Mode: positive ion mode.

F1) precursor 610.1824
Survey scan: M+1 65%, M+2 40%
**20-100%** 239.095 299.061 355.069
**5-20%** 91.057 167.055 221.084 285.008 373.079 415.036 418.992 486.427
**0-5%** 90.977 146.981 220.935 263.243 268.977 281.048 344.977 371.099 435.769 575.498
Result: Likely siloxane background ion. Elutes at 6.3 min. Collision energy 25.

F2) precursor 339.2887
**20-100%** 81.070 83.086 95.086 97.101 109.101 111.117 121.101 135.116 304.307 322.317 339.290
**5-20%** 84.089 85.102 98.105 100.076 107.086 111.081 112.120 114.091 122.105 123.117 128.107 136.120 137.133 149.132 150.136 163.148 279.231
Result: Composition C21H39O3+; not identified further. Likely class: Glycerolipids. The spectrum may be mixed. Elutes at 6.4 min. Collision energy 25.
Peak assignments: 81.070: C6H9+ | 83.086: C6H11+ | 85.102: C6H13+ | 95.086: C7H11+ | 97.101: C7H13+ | 107.086: C8H11+ | 109.101: C8H13+ | 111.081: C7H11O+ | 111.117: C8H15+ | 121.101: C9H13+ | 123.117: C9H15+ | 135.116: C10H15+ | 137.133: C10H17+ | 149.132: C11H17+ | 163.148: C12H19+ | 279.231: C18H31O2+ loss of C3H8O | 339.290: C21H39O3+ precursor

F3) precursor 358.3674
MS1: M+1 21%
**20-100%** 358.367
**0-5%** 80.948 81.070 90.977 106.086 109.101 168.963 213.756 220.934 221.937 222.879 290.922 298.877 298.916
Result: By mass alone: 106.086 C4H12NO2+, 81.070 C6H9+. Elutes at 6.4 min. Collision energy 25.

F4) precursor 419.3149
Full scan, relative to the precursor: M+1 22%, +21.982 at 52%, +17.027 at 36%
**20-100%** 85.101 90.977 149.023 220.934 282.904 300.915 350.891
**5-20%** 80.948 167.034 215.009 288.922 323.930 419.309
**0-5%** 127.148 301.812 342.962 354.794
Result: Composition C26H43O4+; not identified further. Some main peaks are unassigned, so the spectrum may be mixed. Elutes at 6.3 min. Collision energy 25.

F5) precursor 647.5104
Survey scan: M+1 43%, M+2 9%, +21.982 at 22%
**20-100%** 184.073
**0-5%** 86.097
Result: C35H72N2O6P+; most likely C35H71N2O6P as [M+H]+. No structure assigned. Likely class: Sphingolipids. Elutes at 6.4 min. Collision energy 25.
Peak assignments: 184.073: C5H15NO4P+

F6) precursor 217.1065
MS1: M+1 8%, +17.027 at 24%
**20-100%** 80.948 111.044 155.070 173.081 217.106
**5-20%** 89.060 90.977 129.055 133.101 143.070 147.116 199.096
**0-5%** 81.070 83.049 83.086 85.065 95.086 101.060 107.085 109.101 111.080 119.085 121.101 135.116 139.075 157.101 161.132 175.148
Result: C10H17O5+; most likely C10H16O5 as [M+H]+. No structure assigned. Elutes at 6.4 min. Collision energy 25.
Possible structures (probability): Lactone G (AA-DEG), O=C1CCCCC(=O)OCCOCCO1 as [M+H]+ 0.29 | bis(2-hydroxyethyl) hexanedioate, O=C(CCCCC(=O)OCCO)OCCO as [M+H-H2O]+ 0.05 | none of these 0.66
Peak assignments: 83.049: C5H7O+ | 83.086: C6H11+ | 85.065: C5H9O+ | 89.060: C4H9O2+ | 101.060: C5H9O2+ | 111.044: C6H7O2+ | 119.085: C9H11+ loss of CH6O5 | 129.055: C6H9O3+ loss of C4H8O2 | 143.070: C7H11O3+ loss of C3H6O2 | 155.070: C8H11O3+ loss of C2H6O2 | 173.081: C8H13O4+ loss of C2H4O | 199.096: C10H15O4+ loss of H2O | 217.106: C10H17O5+ precursor

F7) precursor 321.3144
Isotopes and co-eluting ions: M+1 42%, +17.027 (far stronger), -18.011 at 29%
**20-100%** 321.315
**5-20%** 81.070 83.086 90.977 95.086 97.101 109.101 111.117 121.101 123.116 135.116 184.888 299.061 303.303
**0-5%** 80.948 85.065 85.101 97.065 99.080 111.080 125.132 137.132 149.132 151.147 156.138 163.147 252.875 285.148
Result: Composition C22H41O+; not identified further. Likely class: Fatty Acyls. Possibly formed in the source. Elutes at 6.4 min. Collision energy 25.
Peak assignments: 81.070: C6H9+ | 83.086: C6H11+ | 85.065: C5H9O+ | 85.101: C6H13+ | 95.086: C7H11+ | 97.065: C6H9O+ | 97.101: C7H13+ | 99.080: C6H11O+ | 109.101: C8H13+ | 111.080: C7H11O+ | 111.117: C8H15+ | 121.101: C9H13+ | 123.116: C9H15+ | 125.132: C9H17+ | 135.116: C10H15+ | 137.132: C10H17+ | 149.132: C11H17+ | 163.147: C12H19+ | 321.315: C22H41O+ precursor

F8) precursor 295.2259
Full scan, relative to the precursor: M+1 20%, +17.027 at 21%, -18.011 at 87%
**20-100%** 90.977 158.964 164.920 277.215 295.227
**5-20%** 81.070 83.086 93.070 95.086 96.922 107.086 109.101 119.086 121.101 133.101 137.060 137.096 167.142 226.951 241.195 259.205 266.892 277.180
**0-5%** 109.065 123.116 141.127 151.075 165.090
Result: C18H31O3+; most likely C18H30O3 as [M+H]+. No structure assigned. Some main peaks are unassigned, so the spectrum may be mixed. Elutes at 6.3 min. Collision energy 25.

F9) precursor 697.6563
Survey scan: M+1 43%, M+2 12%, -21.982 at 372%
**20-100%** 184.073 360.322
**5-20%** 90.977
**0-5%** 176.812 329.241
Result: Composition C44H86N2NaO2+; not identified further. This ion alone may not settle the call. Elutes at 6.3 min. Collision energy 25.

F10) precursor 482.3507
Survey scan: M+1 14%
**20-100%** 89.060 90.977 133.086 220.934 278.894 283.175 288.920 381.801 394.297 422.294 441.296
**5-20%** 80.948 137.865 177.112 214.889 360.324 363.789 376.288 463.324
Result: By mass alone: 133.086 C6H13O3+, 89.060 C4H9O2+. Possible markers: 133.086 (polyethylene glycol unit), 89.060 (polyethylene glycol unit). Elutes at 6.3 min. Collision energy 25.

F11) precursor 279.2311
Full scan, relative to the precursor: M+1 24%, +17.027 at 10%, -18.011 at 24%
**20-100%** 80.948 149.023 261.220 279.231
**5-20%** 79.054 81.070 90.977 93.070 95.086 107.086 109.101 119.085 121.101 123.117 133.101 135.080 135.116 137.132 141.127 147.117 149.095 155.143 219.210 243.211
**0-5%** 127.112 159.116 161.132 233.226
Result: Composition C18H31O2+; not identified further. Elutes at 6.4 min. Collision energy 25.

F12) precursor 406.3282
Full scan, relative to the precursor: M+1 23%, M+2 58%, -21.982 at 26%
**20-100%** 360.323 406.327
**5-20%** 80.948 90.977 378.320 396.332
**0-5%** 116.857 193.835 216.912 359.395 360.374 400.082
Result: Mass differences fit CH2O2 to 360.323. Tentative formulas, best first: C20H44N3O5+ (40% of fragment height). Elutes at 6.3 min. Collision energy 25.

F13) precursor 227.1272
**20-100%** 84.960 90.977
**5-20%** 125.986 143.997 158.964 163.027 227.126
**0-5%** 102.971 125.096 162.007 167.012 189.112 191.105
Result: Best ion formula, uncertain: C12H19O4+. The call may need more than this one scan. Some main peaks are unassigned, so the spectrum may be mixed. The spectrum may be mixed. Elutes at 6.4 min. Collision energy 25.

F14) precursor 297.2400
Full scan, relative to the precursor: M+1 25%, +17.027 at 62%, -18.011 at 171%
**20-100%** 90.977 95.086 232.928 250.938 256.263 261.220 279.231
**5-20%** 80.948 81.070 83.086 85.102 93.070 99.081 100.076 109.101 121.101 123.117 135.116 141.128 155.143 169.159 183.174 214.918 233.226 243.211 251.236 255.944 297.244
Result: Mass differences fit H2O to 279.231, 2 H2O to 261.220, CH2O2 to 251.236. By mass alone: 95.086 C7H11+, 93.070 C7H9+, 85.102 C6H13+, 83.086 C6H11+, 81.070 C6H9+. Elutes at 6.3 min. Collision energy 25.

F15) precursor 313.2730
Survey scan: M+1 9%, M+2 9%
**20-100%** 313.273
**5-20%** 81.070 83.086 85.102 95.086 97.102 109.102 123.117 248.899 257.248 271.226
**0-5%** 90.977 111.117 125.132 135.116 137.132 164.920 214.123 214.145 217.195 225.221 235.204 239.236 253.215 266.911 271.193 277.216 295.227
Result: Composition C19H37O3+; not identified further. Elutes at 6.4 min. Collision energy 25.
Peak assignments: 81.070: C6H9+ | 83.086: C6H11+ | 85.102: C6H13+ | 95.086: C7H11+ | 97.102: C7H13+ | 109.102: C8H13+ | 111.117: C8H15+ | 123.117: C9H15+ | 125.132: C9H17+ | 135.116: C10H15+ | 137.132: C10H17+ | 217.195: C16H25+ loss of C3H12O3 | 225.221: C15H29O+ loss of C4H8O2 | 239.236: C16H31O+ loss of C3H6O2 | 257.248: C16H33O2+ loss of C3H4O | 313.273: C19H37O3+ precursor

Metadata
Organism: Homo sapiens
Instrument: ABI Sciex 6600 TripleTOF
Sample: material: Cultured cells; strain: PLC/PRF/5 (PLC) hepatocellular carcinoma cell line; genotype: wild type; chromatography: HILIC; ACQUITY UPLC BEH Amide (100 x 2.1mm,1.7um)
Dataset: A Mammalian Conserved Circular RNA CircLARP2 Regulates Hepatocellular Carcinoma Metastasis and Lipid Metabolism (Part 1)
